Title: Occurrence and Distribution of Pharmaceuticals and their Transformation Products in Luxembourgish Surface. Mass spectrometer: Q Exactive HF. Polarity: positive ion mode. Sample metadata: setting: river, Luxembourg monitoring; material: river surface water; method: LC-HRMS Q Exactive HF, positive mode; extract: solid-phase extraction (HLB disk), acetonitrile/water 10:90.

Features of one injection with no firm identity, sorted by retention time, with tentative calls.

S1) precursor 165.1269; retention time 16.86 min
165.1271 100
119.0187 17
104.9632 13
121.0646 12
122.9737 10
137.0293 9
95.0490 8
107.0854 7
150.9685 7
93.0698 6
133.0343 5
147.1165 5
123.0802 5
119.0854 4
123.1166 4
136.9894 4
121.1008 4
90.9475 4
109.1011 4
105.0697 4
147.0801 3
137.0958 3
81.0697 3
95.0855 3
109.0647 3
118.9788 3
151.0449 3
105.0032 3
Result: Ion formula C11H17O+; adduct and structure open.

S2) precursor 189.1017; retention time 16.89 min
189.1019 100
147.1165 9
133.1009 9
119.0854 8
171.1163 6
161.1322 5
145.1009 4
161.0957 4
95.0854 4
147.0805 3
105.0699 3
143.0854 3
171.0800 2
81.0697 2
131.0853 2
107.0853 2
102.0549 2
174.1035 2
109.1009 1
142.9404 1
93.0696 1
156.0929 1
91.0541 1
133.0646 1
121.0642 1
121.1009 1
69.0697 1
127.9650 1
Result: Best ion formula, uncertain: C11H13N2O+.

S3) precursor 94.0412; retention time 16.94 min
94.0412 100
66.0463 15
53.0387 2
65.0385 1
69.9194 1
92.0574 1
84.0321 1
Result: Precursor loses CO to 66.0463. Low-mass fragments fit 65.0385 C5H5+, 53.0387 C4H5+. No confident formula. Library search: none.

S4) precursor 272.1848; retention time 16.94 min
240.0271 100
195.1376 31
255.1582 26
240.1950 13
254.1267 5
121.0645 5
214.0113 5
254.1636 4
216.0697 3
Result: Best ion formula, uncertain: C14H26NO4+. This ion alone may not settle the call.

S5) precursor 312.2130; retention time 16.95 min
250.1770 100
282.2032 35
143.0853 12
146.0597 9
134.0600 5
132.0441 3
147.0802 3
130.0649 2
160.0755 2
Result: Precursor loses CH2O to 282.2032. No confident formula. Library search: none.

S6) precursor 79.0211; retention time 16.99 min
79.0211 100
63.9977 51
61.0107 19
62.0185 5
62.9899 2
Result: [M+H]+ of C2H6OS: Dimethyl sulfoxide, C[S+](C)[O-]. Estimated probability 0.90.
Possible structures for C2H6OS [M+H]+ (probability): Dimethyl sulfoxide, C[S+](C)[O-] (90%); something else (10%)
Annotated peaks: 79.0211 C2H7OS+ precursor; 61.0107 C2H5S+ loss of H2O

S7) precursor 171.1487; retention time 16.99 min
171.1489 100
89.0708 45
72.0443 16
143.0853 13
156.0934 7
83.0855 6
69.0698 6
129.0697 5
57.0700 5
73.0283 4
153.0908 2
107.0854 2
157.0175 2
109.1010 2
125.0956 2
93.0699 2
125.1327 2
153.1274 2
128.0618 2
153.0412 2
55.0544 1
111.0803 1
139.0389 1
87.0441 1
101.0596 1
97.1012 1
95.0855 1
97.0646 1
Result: Tentatively 3-Cyclohexyl-1,1-dimethylurea, CN(C)C(=O)NC1CCCCC1 or a related isomer (C9H18N2O, [M+H]+). Estimated probability 0.52.
Possible structures for C9H18N2O [M+H]+ (probability): 3-Cyclohexyl-1,1-dimethylurea, CN(C)C(=O)NC1CCCCC1 (32%); something else (68%)
Annotated peaks: 171.1489 C9H19N2O+ precursor; 125.0956 C8H13O+ loss of CH6N2; 109.1010 C8H13+ loss of CH6N2O; 107.0854 C8H11+ loss of CH8N2O; 89.0708 C3H9N2O+ loss of C6H10; 83.0855 C6H11+ loss of C3H8N2O; 72.0443 C3H6NO+ loss of C6H13N; 69.0698 C5H9+; 57.0700 C4H9+

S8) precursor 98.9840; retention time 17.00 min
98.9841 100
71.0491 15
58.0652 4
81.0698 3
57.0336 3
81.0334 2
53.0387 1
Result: No confident formula. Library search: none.
